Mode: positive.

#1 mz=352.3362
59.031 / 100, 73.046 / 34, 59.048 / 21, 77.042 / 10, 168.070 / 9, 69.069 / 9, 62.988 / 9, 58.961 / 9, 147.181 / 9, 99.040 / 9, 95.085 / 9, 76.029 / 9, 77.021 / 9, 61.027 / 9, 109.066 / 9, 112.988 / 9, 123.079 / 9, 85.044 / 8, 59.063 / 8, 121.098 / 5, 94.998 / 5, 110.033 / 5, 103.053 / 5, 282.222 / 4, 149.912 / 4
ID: Low-mass fragments fit 95.085 C7H11+, 69.069 C5H9+, 61.027 C2H5O2+, 59.048 C3H7O+. No formula scored well. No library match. It comes off at 1599 s.

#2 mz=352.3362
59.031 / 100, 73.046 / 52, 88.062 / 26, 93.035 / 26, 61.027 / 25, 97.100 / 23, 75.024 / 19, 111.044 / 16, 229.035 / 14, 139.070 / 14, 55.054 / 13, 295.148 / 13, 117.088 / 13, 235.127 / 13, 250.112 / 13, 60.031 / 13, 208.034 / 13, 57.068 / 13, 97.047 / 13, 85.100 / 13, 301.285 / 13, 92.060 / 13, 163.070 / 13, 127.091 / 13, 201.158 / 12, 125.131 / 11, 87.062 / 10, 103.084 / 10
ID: Low-mass fragments fit 125.131 C9H17+, 111.044 C6H7O2+, 97.100 C7H13+, 85.100 C6H13+, 55.054 C4H7+. No formula scored well. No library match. It comes off at 1598 s.

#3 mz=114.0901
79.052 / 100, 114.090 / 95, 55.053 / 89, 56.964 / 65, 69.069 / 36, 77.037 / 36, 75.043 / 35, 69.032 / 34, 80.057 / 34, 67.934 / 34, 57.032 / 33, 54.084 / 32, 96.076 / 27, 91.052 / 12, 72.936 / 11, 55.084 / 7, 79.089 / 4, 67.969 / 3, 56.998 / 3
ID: The ion is C6H12NO+. It comes off at 1613 s.

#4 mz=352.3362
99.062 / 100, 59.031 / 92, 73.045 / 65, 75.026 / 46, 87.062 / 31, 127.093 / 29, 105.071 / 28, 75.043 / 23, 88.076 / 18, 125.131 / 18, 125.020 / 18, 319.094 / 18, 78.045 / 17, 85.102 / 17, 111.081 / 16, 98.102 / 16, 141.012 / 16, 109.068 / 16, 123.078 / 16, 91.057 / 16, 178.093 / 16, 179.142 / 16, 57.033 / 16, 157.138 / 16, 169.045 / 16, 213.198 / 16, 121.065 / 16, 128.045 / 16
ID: Low-mass fragments fit 125.131 C9H17+, 88.076 C4H10NO+, 75.043 C3H7O2+, 57.033 C3H5O+. No formula scored well. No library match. It comes off at 1621 s.

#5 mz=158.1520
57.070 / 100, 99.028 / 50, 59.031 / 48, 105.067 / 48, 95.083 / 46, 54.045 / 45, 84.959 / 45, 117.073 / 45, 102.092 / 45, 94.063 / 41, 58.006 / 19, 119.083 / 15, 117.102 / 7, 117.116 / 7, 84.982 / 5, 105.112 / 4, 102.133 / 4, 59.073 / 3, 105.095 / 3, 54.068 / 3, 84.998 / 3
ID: Best ion formula, uncertain: C9H20NO+. This scan alone may not settle the call. Much of the strong signal is not assigned to this ion. It comes off at 1604 s.

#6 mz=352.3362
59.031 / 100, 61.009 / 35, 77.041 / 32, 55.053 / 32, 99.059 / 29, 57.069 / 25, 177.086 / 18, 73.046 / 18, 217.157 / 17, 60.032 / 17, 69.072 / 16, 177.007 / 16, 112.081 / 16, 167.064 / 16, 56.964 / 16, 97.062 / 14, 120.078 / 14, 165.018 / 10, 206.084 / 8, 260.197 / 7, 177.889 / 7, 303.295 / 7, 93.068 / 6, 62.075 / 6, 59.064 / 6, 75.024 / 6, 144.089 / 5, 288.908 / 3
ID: Low-mass fragments fit 57.069 C4H9+, 55.053 C4H7+. No formula scored well. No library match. It comes off at 1602 s.

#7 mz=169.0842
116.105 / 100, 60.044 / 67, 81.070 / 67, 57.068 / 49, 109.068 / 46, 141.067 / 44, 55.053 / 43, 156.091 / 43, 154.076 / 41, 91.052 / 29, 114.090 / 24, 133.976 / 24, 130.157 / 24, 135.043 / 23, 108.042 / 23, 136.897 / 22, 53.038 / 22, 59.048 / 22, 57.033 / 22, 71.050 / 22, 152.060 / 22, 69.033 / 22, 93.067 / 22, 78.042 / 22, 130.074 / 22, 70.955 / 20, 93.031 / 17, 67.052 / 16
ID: Ion C9H13O3+, likely [M+H]+ of C9H12O3; structure open. Much of the strong signal is not assigned to this ion. It comes off at 1623 s.

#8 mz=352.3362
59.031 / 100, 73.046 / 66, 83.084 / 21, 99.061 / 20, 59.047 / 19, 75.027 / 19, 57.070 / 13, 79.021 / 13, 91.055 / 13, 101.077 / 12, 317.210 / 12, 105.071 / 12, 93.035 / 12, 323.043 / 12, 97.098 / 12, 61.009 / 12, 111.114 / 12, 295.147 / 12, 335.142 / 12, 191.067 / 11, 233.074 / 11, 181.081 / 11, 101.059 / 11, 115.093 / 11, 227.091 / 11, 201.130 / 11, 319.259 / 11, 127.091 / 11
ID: Low-mass fragments fit 83.084 C6H11+, 57.070 C4H9+. No formula scored well. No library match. It comes off at 1601 s.

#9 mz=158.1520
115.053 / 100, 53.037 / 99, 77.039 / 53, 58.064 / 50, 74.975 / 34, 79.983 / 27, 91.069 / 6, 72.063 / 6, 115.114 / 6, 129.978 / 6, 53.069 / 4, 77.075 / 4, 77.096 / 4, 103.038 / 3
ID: Best ion formula, uncertain: C9H20NO+. This scan alone may not settle the call. Much of the strong signal is not assigned to this ion. It comes off at 1605 s.

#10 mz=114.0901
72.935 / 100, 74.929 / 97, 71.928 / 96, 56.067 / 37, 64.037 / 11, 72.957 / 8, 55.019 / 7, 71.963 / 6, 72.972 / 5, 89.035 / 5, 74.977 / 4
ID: Best ion formula, uncertain: C6H12NO+. This scan alone may not settle the call. Much of the strong signal is not assigned to this ion. It comes off at 1597 s.

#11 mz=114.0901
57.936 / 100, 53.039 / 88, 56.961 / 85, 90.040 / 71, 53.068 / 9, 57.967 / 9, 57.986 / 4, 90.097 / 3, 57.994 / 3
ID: Best ion formula, uncertain: C6H12NO+. Much of the strong signal is not assigned to this ion. It comes off at 1608 s.

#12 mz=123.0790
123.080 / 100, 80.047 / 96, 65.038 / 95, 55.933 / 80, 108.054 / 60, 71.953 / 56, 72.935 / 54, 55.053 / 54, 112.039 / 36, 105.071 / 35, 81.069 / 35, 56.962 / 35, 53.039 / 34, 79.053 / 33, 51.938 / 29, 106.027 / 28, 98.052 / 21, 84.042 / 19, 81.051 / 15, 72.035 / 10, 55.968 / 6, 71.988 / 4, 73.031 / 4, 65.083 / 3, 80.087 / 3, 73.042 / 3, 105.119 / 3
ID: Best ion formula, uncertain: C8H11O+. Much of the strong signal is not assigned to this ion. It comes off at 1610 s.

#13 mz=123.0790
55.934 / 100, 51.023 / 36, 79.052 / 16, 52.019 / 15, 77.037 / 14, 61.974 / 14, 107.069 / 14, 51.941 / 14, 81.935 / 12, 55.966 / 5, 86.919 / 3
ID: The ion is C8H11O+. This scan alone may not settle the call. Much of the strong signal is not assigned to this ion. It comes off at 1611 s.

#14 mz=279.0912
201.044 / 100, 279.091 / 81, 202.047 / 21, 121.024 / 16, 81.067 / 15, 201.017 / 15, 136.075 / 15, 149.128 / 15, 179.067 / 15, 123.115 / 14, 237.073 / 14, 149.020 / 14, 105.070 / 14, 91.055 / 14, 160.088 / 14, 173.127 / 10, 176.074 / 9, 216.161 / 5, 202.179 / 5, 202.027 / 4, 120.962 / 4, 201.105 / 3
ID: [M+H]+ of C18H15OP; best candidate, uncertain: Triphenylphosphine oxide, O=P(c1ccccc1)(c1ccccc1)c1ccccc1. It comes off at 1617 s.

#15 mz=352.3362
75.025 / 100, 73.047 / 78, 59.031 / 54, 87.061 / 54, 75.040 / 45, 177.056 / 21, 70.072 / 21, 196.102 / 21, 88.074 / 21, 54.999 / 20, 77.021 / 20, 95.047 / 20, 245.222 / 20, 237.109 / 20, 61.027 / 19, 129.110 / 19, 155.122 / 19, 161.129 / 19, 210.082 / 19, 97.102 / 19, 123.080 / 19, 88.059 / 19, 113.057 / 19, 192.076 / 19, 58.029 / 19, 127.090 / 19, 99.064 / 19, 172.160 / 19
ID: Low-mass fragments fit 123.080 C8H11O+, 88.074 C4H10NO+, 61.027 C2H5O2+, 58.029 C2H4NO+. No formula scored well. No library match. It comes off at 1615 s.

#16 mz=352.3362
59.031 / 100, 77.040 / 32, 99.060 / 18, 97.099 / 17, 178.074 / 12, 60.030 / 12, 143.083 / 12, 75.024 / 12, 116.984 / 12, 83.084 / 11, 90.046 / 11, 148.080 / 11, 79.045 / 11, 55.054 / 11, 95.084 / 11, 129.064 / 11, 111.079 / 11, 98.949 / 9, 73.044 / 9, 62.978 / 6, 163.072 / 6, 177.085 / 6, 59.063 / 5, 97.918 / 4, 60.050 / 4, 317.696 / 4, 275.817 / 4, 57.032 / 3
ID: Low-mass fragments fit 129.064 C5H9N2O2+, 97.099 C7H13+, 95.084 C7H11+, 83.084 C6H11+, 55.054 C4H7+. No formula scored well. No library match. It comes off at 1622 s.

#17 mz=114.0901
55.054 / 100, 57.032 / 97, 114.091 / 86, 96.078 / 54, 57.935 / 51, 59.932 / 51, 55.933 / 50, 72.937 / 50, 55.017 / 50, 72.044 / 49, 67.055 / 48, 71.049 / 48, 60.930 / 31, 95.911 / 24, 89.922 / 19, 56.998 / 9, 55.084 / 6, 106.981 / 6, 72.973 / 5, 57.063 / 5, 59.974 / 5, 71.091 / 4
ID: Ion C6H12NO+, likely [M+H]+ of C6H11NO; structure open. It comes off at 1597 s.

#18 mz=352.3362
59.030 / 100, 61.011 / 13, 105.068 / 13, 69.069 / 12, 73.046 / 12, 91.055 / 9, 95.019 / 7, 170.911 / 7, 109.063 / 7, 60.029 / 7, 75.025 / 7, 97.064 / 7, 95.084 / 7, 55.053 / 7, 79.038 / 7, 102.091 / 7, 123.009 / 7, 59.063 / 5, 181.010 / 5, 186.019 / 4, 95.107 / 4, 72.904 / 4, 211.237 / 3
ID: Low-mass fragments fit 95.084 C7H11+, 79.038 C2H7O3+, 69.069 C5H9+, 55.053 C4H7+. No formula scored well. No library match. It comes off at 1616 s.

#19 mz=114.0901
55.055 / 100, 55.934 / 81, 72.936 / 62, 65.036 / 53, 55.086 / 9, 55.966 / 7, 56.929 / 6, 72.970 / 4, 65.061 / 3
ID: The ion is C6H12NO+. This scan alone may not settle the call. Much of the strong signal is not assigned to this ion. It comes off at 1614 s.

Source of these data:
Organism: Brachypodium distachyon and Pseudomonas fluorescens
MS platform: 6520 Quadrupole Time-of-Flight LC/MS
Material: plant growth solution
Strain: Bd21 and SBW25
Project: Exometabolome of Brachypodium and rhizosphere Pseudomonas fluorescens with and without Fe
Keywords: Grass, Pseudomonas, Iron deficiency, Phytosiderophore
